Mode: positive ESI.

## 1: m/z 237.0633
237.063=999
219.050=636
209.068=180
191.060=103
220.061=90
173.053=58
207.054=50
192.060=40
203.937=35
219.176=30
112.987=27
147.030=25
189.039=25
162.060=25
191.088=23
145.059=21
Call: Ranked ion formulas (unconfirmed): C9H9N4O4+ (48% of fragment height). Neutral losses: CO to 209.068, CH2O2 to 191.060. It comes off at 0.8 min.

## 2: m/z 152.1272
135.101=999 C6H15O3+ (NH3 lost)
117.091=492 C6H13O2+ (H2O + NH3 lost)
152.128=72 precursor
136.103=45
Call: Ion C6H18NO3+, likely [M+NH4]+ of C6H14O3; structure open. (p = 0.81). It comes off at 0.9 min.
Chance of each structure for C6H14O3 [M+NH4]+: 1,1'-oxydi-2-propanol, CC(O)COCC(C)O, p=17%; poly(propylene glycol) macromolecule, CC(O)COC(C)CO, p=12%; 3-(3-hydroxypropoxy)propan-1-ol, OCCCOCCCO, p=7%; none of these, p=64%

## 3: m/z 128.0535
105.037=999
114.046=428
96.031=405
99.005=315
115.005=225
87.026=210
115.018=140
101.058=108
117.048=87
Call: Ion formula probably C6H10NS+. This scan alone may not settle the call. Some main peaks are unassigned, so the spectrum may be mixed. It comes off at 0.9 min.

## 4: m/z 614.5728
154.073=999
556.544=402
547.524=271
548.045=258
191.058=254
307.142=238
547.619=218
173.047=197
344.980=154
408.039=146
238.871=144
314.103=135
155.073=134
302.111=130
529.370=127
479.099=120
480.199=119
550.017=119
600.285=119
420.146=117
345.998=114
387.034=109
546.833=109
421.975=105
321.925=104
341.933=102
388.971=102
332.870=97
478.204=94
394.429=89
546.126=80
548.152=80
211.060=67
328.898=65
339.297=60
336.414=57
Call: Ranked ion formulas (unconfirmed): C37H76NO5+ (47% of fragment height). It comes off at 0.9 min.

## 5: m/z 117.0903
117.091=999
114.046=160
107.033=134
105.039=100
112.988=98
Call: Ion formula probably C6H13O2+. It comes off at 0.9 min.

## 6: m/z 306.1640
306.165=999 precursor
175.072=841 C6H11N2O4+ (C6H13NO2 lost)
147.075=802 C5H11N2O3+ (C7H13NO3 lost)
132.102=241 C6H14NO2+ (C6H10N2O4 lost)
267.112=209
219.131=193
243.157=183
144.099=176
193.080=174
105.036=164
174.068=155
246.039=134
173.098=125
129.065=121 C5H9N2O2+ (C7H15NO4 lost)
173.125=100
256.066=100
294.804=90
288.151=77
230.124=76
173.046=49 C7H9O5+ (C5H15N3O lost)
209.065=47
Call: Ion C12H24N3O6+, likely [M+H]+ of C12H23N3O6; structure open. This scan alone may not settle the call. (p = 0.91). It comes off at 1.0 min.
Chance of each structure for C12H23N3O6 [M+H]+: Ser-Ser-Leu, CC(C)CC(NC(=O)C(CO)NC(=O)C(N)CO)C(=O)O, p=30%; Ser-Ser-Ile, CCC(C)C(NC(=O)C(CO)NC(=O)C(N)CO)C(=O)O, p=10%; none of these, p=60%

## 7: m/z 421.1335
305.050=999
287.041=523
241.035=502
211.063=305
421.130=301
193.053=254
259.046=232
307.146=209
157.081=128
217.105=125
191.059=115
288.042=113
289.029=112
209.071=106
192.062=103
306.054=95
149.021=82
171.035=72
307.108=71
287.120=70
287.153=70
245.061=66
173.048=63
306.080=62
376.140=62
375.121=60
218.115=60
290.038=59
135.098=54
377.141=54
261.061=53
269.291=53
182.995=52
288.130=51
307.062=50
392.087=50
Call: Ranked ion formulas (unconfirmed): C22H21N4O3S+ (100% of fragment height). It comes off at 1.0 min.

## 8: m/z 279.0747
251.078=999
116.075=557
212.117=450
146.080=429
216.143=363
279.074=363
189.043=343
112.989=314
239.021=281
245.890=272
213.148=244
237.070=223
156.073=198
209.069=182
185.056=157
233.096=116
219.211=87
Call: Ion formula probably C16H11N2O3+. This scan alone may not settle the call. Some main peaks are unassigned, so the spectrum may be mixed. It comes off at 1.0 min.

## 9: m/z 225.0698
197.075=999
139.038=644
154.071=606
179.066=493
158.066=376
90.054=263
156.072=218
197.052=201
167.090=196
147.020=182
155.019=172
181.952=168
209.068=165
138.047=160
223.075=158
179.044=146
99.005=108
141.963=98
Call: Neutral losses: CO to 197.075, CH2O2 to 179.066. By mass alone: 90.054 C3H8NO2+. It comes off at 1.0 min.

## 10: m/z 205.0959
188.071=999 C11H10NO2+ (NH3 lost)
146.059=171 C9H8NO+ (C2H5NO lost)
205.096=165 precursor
144.077=53
189.071=53
148.056=53
147.063=31
101.062=30
Call: [M+H]+ of C11H12N2O2, probably Tryptophan, NC(Cc1c[nH]c2ccccc12)C(=O)O. (p = 0.81). It comes off at 1.1 min.
Chance of each structure for C11H12N2O2 [M+H]+: Tryptophan, NC(Cc1c[nH]c2ccccc12)C(=O)O, p=81%; none of these, p=19%

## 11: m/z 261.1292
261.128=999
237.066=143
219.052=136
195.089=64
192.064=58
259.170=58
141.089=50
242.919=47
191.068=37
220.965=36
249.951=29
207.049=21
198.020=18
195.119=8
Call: Ion formula probably C10H22NaO6+. Another ion of the same compound would help confirm this. It comes off at 1.1 min.

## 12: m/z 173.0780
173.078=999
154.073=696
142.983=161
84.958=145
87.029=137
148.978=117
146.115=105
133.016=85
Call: Ion formula probably C6H14NaO4+. Another ion of the same compound would help confirm this. It comes off at 1.2 min.

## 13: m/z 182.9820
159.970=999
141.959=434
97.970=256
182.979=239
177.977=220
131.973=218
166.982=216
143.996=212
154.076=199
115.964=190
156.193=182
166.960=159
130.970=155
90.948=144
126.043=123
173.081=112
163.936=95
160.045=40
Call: Likely inorganic or metal-containing ion. This scan alone may not settle the call. (p = 0.61). It comes off at 1.2 min.

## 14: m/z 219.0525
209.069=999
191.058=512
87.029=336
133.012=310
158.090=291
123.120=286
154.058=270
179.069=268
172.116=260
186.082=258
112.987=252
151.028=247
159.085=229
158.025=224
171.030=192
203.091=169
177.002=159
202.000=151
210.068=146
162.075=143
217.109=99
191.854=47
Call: Likely calcium adduct ion: CaC7H15O5+. This scan alone may not settle the call. (p = 0.89). It comes off at 1.3 min.

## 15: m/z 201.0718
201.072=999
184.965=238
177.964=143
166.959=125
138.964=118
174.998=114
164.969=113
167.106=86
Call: Likely inorganic or metal-containing ion. This scan alone may not settle the call. (p = 0.68). It comes off at 1.3 min.

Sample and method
Species: Homo sapiens
Mass spectrometer: maXis
Sample: method: C18 reverse phase, ESI positive, maXis; material: facial skin swab; clinical group: healthy; extract: ethanol-water 1:1
Data set: Shiseido skin samples
